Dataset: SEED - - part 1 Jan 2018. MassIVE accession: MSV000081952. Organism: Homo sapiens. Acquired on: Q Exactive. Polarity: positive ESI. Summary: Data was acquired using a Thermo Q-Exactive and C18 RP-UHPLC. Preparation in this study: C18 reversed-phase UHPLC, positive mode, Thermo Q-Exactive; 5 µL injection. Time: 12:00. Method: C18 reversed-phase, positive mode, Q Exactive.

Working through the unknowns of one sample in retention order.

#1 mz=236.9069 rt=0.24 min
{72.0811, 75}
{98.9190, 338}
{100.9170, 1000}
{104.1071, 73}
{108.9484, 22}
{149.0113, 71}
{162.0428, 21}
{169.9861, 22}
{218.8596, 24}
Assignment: Reads as inorganic or metal-containing ion. (p = 0.80)

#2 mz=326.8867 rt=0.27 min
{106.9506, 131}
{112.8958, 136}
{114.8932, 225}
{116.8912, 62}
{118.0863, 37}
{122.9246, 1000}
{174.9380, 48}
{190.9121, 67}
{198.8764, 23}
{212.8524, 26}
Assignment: Reads as inorganic or metal-containing ion. (p = 0.80)

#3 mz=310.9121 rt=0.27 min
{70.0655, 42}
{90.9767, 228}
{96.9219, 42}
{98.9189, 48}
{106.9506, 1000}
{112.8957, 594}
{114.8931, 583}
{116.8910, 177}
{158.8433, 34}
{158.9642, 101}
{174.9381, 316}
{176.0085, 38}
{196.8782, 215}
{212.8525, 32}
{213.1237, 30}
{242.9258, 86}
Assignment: Reads as inorganic or metal-containing ion. (p = 0.80)

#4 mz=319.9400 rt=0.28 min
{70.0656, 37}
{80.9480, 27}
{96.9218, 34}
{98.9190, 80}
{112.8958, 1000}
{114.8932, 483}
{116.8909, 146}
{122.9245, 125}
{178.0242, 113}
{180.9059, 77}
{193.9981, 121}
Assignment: Reads as inorganic or metal-containing ion. (p = 0.65)

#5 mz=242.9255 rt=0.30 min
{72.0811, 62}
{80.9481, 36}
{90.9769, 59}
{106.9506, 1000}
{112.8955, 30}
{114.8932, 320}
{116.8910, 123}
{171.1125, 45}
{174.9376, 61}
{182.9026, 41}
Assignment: Reads as inorganic or metal-containing ion. (p = 0.80)

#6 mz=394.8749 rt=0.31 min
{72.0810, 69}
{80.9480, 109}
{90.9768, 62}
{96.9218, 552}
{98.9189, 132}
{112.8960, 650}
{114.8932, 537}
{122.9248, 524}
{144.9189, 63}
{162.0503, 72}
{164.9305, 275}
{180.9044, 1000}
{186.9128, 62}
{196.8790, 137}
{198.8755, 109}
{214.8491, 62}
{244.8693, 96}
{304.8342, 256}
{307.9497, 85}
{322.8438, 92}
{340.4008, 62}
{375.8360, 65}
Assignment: Reads as inorganic or metal-containing ion. (p = 0.65)

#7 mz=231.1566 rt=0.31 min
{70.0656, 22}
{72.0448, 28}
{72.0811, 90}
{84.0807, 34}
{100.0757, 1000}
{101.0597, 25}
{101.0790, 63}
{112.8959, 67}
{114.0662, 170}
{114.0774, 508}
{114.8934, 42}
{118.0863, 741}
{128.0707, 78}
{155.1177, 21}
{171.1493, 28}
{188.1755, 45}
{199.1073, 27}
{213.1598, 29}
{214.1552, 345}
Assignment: Formula candidates: C8H19N6O2+ (69% of fragment height). Fragments with one fitting formula: 114.0662 C4H8N3O+, 72.0811 C4H10N+.

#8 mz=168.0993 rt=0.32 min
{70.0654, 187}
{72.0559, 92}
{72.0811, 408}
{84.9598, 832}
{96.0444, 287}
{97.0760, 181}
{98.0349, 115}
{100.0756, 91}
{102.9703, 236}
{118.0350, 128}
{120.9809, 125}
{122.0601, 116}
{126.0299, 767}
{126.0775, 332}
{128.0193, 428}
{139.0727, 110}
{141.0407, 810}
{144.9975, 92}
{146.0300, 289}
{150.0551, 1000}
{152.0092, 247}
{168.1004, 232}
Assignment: The ion is C7H15NNaO2+. Another ion of the same compound would help confirm this. Much of the strong signal is not assigned to this ion.

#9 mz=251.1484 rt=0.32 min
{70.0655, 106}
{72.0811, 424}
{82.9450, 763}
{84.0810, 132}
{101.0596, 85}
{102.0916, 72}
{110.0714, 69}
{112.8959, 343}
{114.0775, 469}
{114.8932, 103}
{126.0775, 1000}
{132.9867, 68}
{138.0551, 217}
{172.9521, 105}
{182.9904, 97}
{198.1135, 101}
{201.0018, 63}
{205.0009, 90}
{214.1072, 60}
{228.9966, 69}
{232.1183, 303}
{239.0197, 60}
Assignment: Possibly a dimer of the ion at 126.0775. Fragments with one fitting formula: 110.0714 C5H8N3+, 102.0916 C5H12NO+, 101.0596 C5H9O2+, 84.0810 C5H10N+, 72.0811 C4H10N+, 70.0655 C4H8N+.

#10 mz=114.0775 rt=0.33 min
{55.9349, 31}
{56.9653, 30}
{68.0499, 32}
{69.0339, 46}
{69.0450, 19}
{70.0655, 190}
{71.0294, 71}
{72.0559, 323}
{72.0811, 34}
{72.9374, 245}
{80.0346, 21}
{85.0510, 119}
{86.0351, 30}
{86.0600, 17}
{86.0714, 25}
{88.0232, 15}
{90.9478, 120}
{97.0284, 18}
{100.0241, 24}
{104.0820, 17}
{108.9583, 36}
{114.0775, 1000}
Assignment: Ion C3H8N5+, likely [M+H]+ of C3H7N5; structure open.

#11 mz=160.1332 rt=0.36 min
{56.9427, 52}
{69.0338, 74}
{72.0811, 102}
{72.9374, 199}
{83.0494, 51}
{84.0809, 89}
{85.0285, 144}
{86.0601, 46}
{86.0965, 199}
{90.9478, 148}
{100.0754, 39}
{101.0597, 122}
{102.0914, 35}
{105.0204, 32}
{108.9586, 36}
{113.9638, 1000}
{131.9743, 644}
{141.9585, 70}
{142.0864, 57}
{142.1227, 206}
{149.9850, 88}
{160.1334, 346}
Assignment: Best ion formula, uncertain: C8H18NO2+. Much of the strong signal is not assigned to this ion.

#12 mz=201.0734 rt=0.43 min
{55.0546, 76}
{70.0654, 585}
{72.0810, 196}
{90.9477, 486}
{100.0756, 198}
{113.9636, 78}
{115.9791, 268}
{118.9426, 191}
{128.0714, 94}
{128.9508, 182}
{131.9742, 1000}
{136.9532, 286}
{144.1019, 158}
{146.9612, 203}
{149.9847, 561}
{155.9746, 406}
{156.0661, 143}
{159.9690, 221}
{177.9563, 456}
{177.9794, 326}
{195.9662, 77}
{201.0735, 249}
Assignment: Reads as inorganic or metal-containing ion. This scan alone may not settle the call. (p = 0.78)

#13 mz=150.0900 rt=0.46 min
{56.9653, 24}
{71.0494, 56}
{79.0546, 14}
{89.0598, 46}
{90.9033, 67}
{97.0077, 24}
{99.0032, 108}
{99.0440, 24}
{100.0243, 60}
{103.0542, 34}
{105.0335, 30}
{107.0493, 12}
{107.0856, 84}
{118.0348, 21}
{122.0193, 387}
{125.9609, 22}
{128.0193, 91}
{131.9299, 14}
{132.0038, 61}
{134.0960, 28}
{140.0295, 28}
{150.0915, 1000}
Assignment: Fragments with one fitting formula: 134.0960 C9H12N+, 107.0856 C8H11+, 103.0542 C8H7+, 89.0598 C4H9O2+, 71.0494 C4H7O+.

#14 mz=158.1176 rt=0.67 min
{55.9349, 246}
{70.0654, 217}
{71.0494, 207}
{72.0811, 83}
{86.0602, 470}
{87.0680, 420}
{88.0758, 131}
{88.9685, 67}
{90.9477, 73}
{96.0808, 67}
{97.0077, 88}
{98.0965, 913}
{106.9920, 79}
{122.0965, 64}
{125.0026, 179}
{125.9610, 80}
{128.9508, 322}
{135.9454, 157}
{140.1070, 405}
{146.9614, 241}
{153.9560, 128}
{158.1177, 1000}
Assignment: Ion C8H16NO2+, likely [M+H]+ of C8H15NO2; structure open. (p = 0.74).
Peak assignments: 70.0654 C4H8N+ (C4H8O2 lost); 71.0494 C4H7O+ (C4H9NO lost); 72.0811 C4H10N+ (C4H6O2 lost); 86.0602 C4H8NO+ (C4H8O lost); 88.0758 C4H10NO+ (C4H6O lost); 96.0808 C6H10N+ (C2H6O2 lost); 98.0965 C6H12N+ (C2H4O2 lost); 122.0965 C8H12N+ (2 H2O lost); 140.1070 C8H14NO+ (H2O lost); 158.1177 precursor

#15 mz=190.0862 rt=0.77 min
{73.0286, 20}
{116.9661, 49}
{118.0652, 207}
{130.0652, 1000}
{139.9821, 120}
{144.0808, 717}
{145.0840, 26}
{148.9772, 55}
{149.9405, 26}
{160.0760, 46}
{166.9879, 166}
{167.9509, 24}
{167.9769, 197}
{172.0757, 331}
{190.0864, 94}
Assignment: Ion C11H12NO2+, likely [M+H]+ of C11H11NO2; structure open. (p = 0.88).
Peak assignments: 118.0652 C8H8N+ (C3H4O2 lost); 130.0652 C9H8N+ (C2H4O2 lost); 144.0808 C10H10N+ (CH2O2 lost); 160.0760 C10H10NO+ (CH2O lost); 172.0757 C11H10NO+ (H2O lost); 190.0864 precursor
Ranked candidates for C11H11NO2 [M+H]+: 2-hydroxy-3-(1H-indol-3-yl)propanal, O=CC(O)Cc1c[nH]c2ccccc12 (0.25); 2-hydroxy-3-(1H-indol-2-yl)propanal, O=CC(O)Cc1cc2ccccc2[nH]1 (0.05); none of these (0.70)

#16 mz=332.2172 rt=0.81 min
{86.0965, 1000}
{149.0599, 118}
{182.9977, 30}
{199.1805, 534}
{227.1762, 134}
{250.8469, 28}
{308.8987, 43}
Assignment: Ion C15H30N3O5+, likely [M+H]+ of C15H29N3O5; structure open. (p = 0.95).
Peak assignments: 86.0965 C5H12N+; 149.0599 C9H9O2+; 199.1805 C11H23N2O+; 227.1762 C12H23N2O2+
Ranked candidates for C15H29N3O5 [M+H]+: Ile-Ile-Ser, CCC(C)C(N)C(=O)NC(C(=O)NC(CO)C(=O)O)C(C)CC (0.09); Ile-Leu-Ser, CCC(C)C(N)C(=O)NC(CC(C)C)C(=O)NC(CO)C(=O)O (0.08); Leu-Ile-Ser, CCC(C)C(NC(=O)C(N)CC(C)C)C(=O)NC(CO)C(=O)O (0.07); Leu-Leu-Ser, CC(C)CC(N)C(=O)NC(CC(C)C)C(=O)NC(CO)C(=O)O (0.05); none of these (0.71)

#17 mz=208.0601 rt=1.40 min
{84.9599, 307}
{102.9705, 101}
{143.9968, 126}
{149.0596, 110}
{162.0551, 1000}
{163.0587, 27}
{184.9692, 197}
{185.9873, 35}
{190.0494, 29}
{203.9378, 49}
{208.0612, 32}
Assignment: Probably not a sample metabolite as such: calcium adduct ion, CaC4H14N3O4+. (p = 0.60)

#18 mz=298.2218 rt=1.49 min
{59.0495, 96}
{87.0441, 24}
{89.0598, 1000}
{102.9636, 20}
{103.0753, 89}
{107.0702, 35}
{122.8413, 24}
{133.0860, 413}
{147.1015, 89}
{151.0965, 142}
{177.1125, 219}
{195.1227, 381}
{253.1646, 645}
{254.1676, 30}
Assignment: Best ion formula, uncertain: C13H32NO6+. (p = 0.61).
Peak assignments: 59.0495 C3H7O+; 89.0598 C4H9O2+; 103.0753 C5H11O2+; 133.0860 C6H13O3+; 147.1015 C7H15O3+; 151.0965 C6H15O4+; 195.1227 C8H19O5+; 253.1646 C11H25O6+ (C2H7N lost)

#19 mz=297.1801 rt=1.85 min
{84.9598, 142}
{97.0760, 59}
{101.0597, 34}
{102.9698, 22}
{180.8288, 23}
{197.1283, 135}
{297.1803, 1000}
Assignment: Fragments with one fitting formula: 101.0597 C5H9O2+, 97.0760 C5H9N2+.

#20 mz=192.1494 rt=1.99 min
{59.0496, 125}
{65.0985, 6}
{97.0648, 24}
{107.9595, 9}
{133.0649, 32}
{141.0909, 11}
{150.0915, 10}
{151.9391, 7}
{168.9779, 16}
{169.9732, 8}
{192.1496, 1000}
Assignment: Not annotated.

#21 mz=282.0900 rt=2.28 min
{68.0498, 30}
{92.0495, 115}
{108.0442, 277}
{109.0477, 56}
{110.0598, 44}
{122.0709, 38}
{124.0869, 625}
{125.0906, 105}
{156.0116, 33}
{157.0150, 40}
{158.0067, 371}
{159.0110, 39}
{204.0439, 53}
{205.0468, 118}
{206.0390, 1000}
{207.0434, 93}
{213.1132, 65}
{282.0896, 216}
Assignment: Fragments with one fitting formula: 124.0869 C6H10N3+, 108.0442 C6H6NO+, 92.0495 C6H6N+.

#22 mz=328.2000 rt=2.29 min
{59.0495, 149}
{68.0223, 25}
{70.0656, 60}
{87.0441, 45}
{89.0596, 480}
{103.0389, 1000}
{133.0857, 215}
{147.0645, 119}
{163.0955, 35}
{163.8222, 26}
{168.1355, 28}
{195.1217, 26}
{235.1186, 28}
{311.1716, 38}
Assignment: Fragments with one fitting formula: 103.0389 C4H7O3+, 89.0596 C4H9O2+, 70.0656 C4H8N+, 59.0495 C3H7O+.
